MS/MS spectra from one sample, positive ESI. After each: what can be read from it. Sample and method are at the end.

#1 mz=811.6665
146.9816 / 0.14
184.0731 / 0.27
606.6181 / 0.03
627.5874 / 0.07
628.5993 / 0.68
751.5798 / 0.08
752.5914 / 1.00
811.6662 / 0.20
Probably SM 40:0;O2, C45H93N2O6P, as [M+Na]+. RT = 23.7 min.
Peak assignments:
- 811.6662: C45H93N2NaO6P+ precursor
- 752.5914: C42H84NNaO6P+ (loss of C3H9N)
- 628.5993: C40H79NNaO2+
- 146.9816: C2H5NaO4P+

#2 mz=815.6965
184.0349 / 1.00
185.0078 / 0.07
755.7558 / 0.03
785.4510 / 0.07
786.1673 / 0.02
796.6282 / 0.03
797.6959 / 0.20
Tentative composition C47H96N2O6P+. RT = 23.7 min

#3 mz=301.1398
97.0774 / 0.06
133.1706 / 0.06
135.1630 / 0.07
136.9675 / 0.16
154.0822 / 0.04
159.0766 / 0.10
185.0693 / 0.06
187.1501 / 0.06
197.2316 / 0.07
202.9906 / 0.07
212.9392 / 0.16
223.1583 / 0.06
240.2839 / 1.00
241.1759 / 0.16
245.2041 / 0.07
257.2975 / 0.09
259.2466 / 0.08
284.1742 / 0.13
The ion is C16H22NaO4+. Another ion of the same compound would help confirm this. RT = 23.6 min

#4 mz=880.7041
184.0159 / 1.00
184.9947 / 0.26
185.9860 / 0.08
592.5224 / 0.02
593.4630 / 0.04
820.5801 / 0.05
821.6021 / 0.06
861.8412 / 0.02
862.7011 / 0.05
Tentatively the lipid PC O-44:5 (C52H96NO7P, [M+H]+). What was isolated is the M+2 isotope of that ion. RT = 23.9 min

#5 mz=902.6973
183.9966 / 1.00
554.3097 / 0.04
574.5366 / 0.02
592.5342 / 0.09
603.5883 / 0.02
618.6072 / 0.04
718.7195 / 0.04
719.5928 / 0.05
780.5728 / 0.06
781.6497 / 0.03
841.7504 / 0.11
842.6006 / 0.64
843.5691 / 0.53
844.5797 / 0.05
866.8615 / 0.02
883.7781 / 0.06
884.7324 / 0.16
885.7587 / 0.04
Tentative composition C54H97NO7P+. This scan alone may not settle the call. Some main peaks are unassigned, so the spectrum may be mixed. RT = 23.6 min

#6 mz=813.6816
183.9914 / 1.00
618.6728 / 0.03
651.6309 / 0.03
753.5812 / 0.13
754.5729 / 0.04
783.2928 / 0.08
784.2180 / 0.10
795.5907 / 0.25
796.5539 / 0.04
Probably SM 42:2;O2, C47H93N2O6P, as [M+H]+. This scan alone may not settle the call. RT = 23.7 min.
Peak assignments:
- 183.9914: C7H5O4P+•

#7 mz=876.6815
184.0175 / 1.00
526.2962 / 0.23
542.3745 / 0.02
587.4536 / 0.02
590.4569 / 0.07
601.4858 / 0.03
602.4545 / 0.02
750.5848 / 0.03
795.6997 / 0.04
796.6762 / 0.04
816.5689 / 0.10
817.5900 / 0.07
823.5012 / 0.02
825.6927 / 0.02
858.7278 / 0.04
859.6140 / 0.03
Tentative composition C52H95NO7P+. This scan alone may not settle the call. RT = 23.7 min

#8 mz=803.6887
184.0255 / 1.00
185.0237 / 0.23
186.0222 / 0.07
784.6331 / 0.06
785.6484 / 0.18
Tentative composition C46H94N2O6P+. What was isolated is the M+2 isotope of that ion. RT = 23.9 min

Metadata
Instrument: LTQ Velos ETD
Run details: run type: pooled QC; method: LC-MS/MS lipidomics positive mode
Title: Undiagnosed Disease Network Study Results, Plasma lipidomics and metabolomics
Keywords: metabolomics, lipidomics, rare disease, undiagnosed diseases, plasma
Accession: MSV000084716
